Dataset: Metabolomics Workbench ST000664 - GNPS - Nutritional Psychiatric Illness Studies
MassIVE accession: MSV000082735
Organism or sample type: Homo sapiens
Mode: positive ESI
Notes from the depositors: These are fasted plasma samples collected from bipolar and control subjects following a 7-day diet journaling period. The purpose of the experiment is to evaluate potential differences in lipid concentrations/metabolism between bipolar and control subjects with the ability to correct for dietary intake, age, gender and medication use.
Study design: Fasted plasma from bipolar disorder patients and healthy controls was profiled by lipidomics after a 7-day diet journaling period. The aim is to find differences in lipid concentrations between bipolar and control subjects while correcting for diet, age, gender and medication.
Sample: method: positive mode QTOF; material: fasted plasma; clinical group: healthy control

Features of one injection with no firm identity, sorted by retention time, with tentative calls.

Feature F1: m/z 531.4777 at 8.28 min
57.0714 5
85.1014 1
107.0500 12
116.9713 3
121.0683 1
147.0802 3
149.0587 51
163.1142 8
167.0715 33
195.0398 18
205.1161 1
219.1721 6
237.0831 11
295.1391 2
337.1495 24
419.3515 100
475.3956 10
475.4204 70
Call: Ion formula C35H63O3+; adduct and structure open. This scan alone may not settle the call.

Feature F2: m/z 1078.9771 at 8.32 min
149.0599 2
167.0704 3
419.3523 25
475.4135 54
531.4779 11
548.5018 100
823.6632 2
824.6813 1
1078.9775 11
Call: Ion formula C70H128NO6+; adduct and structure open. Another ion of the same compound would help confirm this. Some main peaks are unassigned, so the spectrum may be mixed.

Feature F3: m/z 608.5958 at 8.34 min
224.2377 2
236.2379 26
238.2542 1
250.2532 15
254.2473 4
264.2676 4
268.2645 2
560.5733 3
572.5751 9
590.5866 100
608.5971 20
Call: A weak lead: Cer 39:1;O2, C39H77NO3, [M+H]+.
Peak assignments: 236.2379 C16H30N+ | 250.2532 C17H32N+ | 254.2473 C16H32NO+ | 572.5751 C39H74NO+ (loss of 2 H2O) | 590.5866 C39H76NO2+ (loss of H2O) | 608.5971 precursor

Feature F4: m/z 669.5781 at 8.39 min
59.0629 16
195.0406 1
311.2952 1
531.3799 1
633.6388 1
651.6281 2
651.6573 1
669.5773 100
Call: Ion formula probably C39H77N2O6+. Another ion of the same compound would help confirm this.

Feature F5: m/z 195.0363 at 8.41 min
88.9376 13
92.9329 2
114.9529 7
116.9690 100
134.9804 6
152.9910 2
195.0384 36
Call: Reads as inorganic or metal-containing ion.

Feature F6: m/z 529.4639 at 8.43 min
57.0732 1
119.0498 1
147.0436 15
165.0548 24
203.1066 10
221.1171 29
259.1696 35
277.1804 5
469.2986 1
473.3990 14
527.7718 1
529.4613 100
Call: [M+H]+ of C35H60O3; a weak lead is CCCCCCCCCCCCCCCCCCOC(=O)C=Cc1cc(C(C)(C)C)c(O)c(C(C)(C)C)c1 or something close to it.
Peak assignments: 147.0436 C9H7O2+ | 165.0548 C9H9O3+ | 203.1066 C13H15O2+ | 221.1171 C13H17O3+ | 259.1696 C17H23O2+ | 277.1804 C17H25O3+ | 473.3990 C31H53O3+ (loss of C4H8) | 529.4613 precursor
Structure candidates for C35H60O3 [M+H]+, most likely first: CCCCCCCCCCCCCCCCCCOC(=O)C=Cc1cc(C(C)(C)C)c(O)c(C(C)(C)C)c1, p=67% | not listed, p=33%

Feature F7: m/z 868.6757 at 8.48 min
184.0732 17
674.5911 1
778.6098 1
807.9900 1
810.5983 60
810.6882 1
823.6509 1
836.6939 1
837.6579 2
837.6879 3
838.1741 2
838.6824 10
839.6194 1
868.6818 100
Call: A weak lead: PC 40:0, C48H96NO8P, [M+Na]+.
Peak assignments: 810.5983 C44H86NNaO8P+ (loss of C4H10) | 868.6818 precursor

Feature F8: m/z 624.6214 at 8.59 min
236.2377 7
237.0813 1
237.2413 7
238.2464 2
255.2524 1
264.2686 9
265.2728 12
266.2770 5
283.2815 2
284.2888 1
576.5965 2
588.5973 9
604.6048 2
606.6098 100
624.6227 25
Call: Ion formula probably C40H80NO3+. What was isolated is the M+2 isotope of that ion.

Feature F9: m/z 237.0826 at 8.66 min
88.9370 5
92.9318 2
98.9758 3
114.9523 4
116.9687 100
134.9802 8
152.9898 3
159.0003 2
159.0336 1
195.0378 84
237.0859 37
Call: Probably not a sample metabolite as such: calcium adduct ion, CaC8H21O3S+.

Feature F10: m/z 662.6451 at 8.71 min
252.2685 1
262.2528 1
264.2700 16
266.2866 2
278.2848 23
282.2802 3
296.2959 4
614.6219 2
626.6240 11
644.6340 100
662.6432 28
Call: A weak lead: Cer 43:2;O2, C43H83NO3, [M+H]+.
Peak assignments: 264.2700 C18H34N+ | 278.2848 C19H36N+ | 626.6240 C43H80NO+ (loss of 2 H2O) | 644.6340 C43H82NO2+ (loss of H2O) | 662.6432 precursor

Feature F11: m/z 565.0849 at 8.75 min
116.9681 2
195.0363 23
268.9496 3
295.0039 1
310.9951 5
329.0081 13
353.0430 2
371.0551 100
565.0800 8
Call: Ranked ion formulas (unconfirmed): C27H22N2O8PS+, score 0.10.

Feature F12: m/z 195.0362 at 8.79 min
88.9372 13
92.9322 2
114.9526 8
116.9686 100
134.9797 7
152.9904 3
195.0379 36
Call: Reads as inorganic or metal-containing ion.

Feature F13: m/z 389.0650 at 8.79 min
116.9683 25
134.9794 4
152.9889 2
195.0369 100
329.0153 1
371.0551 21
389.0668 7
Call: Possibly a dimer of the ion at 195.0369. Mass differences fit H2O to 371.0551.

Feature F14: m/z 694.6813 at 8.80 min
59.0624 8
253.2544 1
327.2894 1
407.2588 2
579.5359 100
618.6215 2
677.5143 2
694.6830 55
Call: Reads as inorganic or metal-containing ion.

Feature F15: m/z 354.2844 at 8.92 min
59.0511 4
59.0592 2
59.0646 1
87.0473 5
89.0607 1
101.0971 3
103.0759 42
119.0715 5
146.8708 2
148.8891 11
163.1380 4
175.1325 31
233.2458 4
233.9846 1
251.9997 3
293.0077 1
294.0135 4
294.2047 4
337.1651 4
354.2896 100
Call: Low-mass fragments fit 119.0715 C5H11O3+, 103.0759 C5H11O2+, 101.0971 C6H13O+.
